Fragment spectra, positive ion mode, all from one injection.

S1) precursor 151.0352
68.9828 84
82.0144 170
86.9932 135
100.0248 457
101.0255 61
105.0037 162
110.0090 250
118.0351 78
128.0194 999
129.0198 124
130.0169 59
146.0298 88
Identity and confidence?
Likely magnesium adduct ion: MgC5H7N2O2+. Confidence 0.79. RT = 0.2 min

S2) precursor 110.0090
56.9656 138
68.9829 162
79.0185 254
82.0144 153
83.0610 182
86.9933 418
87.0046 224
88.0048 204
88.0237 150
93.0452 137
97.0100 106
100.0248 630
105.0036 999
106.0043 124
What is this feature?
Likely magnesium adduct ion: MgC3H4NO2+. Confidence 0.96. RT = 0.2 min

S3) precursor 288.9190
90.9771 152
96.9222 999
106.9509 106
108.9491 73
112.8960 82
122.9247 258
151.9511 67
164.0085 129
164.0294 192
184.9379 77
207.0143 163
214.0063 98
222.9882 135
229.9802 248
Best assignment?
Reads as inorganic or metal-containing ion. Confidence 0.80. RT = 0.2 min

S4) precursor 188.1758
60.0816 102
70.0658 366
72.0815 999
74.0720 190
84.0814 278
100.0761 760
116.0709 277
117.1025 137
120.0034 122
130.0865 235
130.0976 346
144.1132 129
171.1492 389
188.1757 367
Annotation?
[M+H]+ of C9H21N3O; best candidate, uncertain: N1-Acetylspermidine, CC(=O)NCCCNCCCCN. Confidence 0.66. RT = 0.2 min.
Annotated peaks: 188.1757: C9H22N3O+ (precursor); 171.1492: C9H19N2O+; 144.1132: C6H14N3O+; 130.0976: C5H12N3O+; 117.1025: C5H13N2O+; 100.0761: C5H10NO+; 84.0814: C5H10N+; 72.0815: C4H10N+; 70.0658: C4H8N+; 60.0816: C3H10N+
Structure candidates for C9H21N3O [M+H]+, most likely first: N1-Acetylspermidine, CC(=O)NCCCNCCCCN (0.66); none of these (0.34)

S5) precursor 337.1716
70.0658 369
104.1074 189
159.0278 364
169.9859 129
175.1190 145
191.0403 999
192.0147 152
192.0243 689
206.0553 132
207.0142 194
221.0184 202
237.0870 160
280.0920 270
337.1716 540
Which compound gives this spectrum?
The ion is C12H25N4O7+. A better scan would help confirm this. RT = 0.2 min

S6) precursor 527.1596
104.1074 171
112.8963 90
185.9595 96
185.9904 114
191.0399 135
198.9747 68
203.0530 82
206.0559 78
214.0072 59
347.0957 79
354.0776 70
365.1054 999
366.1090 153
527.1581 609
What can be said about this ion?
Best ion formula, uncertain: C18H32NaO16+. Confidence 0.53. RT = 0.3 min.
Annotated peaks: 527.1581: C18H32NaO16+ (precursor); 365.1054: C12H22NaO11+; 347.0957: C12H20NaO10+; 203.0530: C6H12NaO6+

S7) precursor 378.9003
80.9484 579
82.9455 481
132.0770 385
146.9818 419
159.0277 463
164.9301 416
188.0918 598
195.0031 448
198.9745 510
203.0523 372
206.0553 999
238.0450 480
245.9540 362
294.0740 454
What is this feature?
No formula scored well. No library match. RT = 0.3 min

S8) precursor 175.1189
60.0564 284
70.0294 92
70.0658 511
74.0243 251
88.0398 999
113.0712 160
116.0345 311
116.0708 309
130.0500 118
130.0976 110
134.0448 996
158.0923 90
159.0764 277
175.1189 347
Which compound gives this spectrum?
[M+H]+ of C6H14N4O2, probably Arginine, NC(N)=NCCCC(N)C(=O)O. Confidence 0.76. RT = 0.3 min.
Annotated peaks: 175.1189: C6H15N4O2+ (precursor); 158.0923: C6H12N3O2+; 130.0976: C5H12N3O+; 116.0708: C5H10NO2+ (piece *CCCC(N)C(=O)O); 113.0712: C5H9N2O+; 88.0398: C3H6NO2+; 74.0243: C2H4NO2+; 70.0658: C4H8N+; 70.0294: C3H4NO+
Structure candidates for C6H14N4O2 [M+H]+, most likely first: Arginine, NC(N)=NCCCC(N)C(=O)O (0.76); none of these (0.24)

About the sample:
Source: Homo sapiens
MS platform: Q Exactive
Study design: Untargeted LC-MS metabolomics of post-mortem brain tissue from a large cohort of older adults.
Run details: material: brain tissue
Data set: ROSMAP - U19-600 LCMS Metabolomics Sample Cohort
